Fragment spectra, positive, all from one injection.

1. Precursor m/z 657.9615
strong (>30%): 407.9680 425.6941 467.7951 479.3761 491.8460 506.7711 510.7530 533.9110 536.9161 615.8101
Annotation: Likely inorganic or metal-containing ion. Observed at 3350 s.

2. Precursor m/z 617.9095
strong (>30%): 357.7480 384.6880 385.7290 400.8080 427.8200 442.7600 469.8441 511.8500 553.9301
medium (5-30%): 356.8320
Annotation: Likely inorganic or metal-containing ion. Observed at 3351 s.

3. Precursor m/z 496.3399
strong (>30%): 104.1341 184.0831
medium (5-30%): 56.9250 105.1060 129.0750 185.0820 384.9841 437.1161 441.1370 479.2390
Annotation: Composition C24H51NO7P+; not identified further. A better scan would help confirm this. Some main peaks are unassigned, so the spectrum may be mixed. Observed at 3351 s.

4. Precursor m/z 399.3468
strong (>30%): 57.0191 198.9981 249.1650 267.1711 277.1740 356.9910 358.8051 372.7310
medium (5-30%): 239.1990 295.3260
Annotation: Ion formula probably C24H47O4+. Some main peaks are unassigned, so the spectrum may be mixed. Observed at 3351 s.

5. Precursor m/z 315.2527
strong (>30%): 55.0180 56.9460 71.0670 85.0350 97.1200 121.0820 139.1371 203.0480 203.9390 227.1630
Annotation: Ion formula probably C18H35O4+. Some main peaks are unassigned, so the spectrum may be mixed. Observed at 3351 s.

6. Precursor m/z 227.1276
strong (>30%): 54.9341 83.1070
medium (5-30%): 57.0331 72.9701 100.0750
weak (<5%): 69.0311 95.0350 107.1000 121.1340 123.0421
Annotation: Composition C12H19O4+; not identified further. A better scan would help confirm this. Some main peaks are unassigned, so the spectrum may be mixed. Observed at 3351 s.

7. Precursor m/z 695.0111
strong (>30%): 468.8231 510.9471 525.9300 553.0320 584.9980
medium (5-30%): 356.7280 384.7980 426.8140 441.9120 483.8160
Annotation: Likely inorganic or metal-containing ion. Observed at 3351 s.

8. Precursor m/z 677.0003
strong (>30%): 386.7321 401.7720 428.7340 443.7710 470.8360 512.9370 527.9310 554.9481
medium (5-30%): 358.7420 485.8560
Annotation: Likely inorganic or metal-containing ion. Observed at 3351 s.

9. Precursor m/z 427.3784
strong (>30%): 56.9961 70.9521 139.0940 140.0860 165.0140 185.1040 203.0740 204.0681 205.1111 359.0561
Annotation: Composition C26H51O4+; not identified further. A better scan would help confirm this. Some main peaks are unassigned, so the spectrum may be mixed. Observed at 3351 s.

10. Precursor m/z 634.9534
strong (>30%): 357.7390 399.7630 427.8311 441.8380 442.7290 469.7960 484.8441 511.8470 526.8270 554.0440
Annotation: Likely inorganic or metal-containing ion. Observed at 3351 s.

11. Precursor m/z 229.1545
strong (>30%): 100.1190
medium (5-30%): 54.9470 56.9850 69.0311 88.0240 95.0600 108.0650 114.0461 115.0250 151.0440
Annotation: Ion formula probably C11H21N2O3+. A better scan would help confirm this. Some main peaks are unassigned, so the spectrum may be mixed. Observed at 3351 s.

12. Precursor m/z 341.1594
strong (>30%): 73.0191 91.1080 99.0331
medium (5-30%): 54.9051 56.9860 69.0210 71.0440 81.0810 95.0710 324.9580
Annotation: Ion formula probably C17H25O7+. This ion alone may not settle the call. Some main peaks are unassigned, so the spectrum may be mixed. Observed at 3351 s.

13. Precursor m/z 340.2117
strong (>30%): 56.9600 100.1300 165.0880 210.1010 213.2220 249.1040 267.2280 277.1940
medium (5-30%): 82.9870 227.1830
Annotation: Ion formula probably C18H30NO5+. Some main peaks are unassigned, so the spectrum may be mixed. Observed at 3351 s.

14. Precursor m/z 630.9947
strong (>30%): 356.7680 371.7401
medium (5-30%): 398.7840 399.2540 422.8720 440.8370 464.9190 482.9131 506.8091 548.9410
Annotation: Likely inorganic or metal-containing ion. Observed at 3351 s.

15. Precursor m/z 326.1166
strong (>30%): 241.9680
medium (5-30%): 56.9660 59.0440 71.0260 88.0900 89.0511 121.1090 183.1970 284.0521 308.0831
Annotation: Ion formula probably C14H20N3O4S+. A better scan would help confirm this. Some main peaks are unassigned, so the spectrum may be mixed. Observed at 3351 s.

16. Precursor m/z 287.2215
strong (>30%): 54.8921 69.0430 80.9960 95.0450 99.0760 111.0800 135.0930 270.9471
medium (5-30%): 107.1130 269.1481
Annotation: Ion formula probably C16H31O4+. Some main peaks are unassigned, so the spectrum may be mixed. Observed at 3352 s.

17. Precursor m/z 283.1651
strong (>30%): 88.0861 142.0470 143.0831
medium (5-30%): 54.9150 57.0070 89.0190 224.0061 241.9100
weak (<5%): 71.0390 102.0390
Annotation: Ion formula probably C14H23N2O4+. A better scan would help confirm this. Some main peaks are unassigned, so the spectrum may be mixed. Observed at 3352 s.

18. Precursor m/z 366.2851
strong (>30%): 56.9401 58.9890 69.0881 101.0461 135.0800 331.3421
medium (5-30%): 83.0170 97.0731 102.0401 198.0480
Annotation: No confident formula. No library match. Observed at 3352 s.

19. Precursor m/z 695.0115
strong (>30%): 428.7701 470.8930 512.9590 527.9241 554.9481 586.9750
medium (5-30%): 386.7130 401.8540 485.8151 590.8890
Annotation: Likely inorganic or metal-containing ion. Observed at 3352 s.

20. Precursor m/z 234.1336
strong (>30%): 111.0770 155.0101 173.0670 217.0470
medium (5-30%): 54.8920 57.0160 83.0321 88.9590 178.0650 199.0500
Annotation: Ion formula probably C10H20NO5+. Some main peaks are unassigned, so the spectrum may be mixed. Observed at 3352 s.

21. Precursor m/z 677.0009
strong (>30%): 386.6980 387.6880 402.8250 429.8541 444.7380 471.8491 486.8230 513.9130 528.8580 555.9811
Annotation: Likely inorganic or metal-containing ion. Observed at 3352 s.

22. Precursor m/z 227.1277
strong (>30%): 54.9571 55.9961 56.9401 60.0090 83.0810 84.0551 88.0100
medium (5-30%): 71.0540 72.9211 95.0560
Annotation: Composition C12H19O4+; not identified further. A better scan would help confirm this. Some main peaks are unassigned, so the spectrum may be mixed. Observed at 3352 s.

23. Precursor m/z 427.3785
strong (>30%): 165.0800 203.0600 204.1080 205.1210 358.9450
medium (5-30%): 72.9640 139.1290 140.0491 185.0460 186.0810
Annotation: Composition C26H51O4+; not identified further. A better scan would help confirm this. Some main peaks are unassigned, so the spectrum may be mixed. Observed at 3352 s.

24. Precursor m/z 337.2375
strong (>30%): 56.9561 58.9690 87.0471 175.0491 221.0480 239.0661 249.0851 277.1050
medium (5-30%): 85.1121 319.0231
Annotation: Ion formula probably C20H33O4+. Some main peaks are unassigned, so the spectrum may be mixed. Observed at 3353 s.

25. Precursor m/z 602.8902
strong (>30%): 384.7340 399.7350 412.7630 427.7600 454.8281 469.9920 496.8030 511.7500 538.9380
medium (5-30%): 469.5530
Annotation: Likely inorganic or metal-containing ion. Observed at 3353 s.

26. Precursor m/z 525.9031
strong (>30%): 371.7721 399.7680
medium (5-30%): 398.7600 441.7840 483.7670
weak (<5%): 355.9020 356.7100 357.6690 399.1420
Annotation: Likely inorganic or metal-containing ion. Observed at 3353 s.

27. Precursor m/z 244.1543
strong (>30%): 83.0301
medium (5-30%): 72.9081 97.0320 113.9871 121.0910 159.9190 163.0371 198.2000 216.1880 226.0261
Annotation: Ion formula probably C12H22NO4+. Some main peaks are unassigned, so the spectrum may be mixed. Observed at 3353 s.

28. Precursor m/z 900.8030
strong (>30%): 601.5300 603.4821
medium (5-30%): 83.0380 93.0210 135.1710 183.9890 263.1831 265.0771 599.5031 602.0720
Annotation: Ion formula probably C57H106NO6+. Observed at 3353 s.

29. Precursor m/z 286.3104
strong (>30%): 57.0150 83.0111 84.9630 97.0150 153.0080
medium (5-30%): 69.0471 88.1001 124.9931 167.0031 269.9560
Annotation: Ion formula probably C18H40NO+. Some main peaks are unassigned, so the spectrum may be mixed. Observed at 3353 s.

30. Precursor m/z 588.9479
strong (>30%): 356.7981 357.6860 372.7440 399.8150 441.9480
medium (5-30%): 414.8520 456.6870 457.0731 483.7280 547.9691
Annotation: Likely inorganic or metal-containing ion. Observed at 3353 s.

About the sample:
Species: Homo sapiens
MS platform: Orbitrap Eclipse
Material: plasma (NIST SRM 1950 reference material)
Method: MS/MS in quadrupole linear ion trap
Project: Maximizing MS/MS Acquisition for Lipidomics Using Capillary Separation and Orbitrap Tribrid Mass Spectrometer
Tags: lipidomics, nanoLC, tribrid instrument
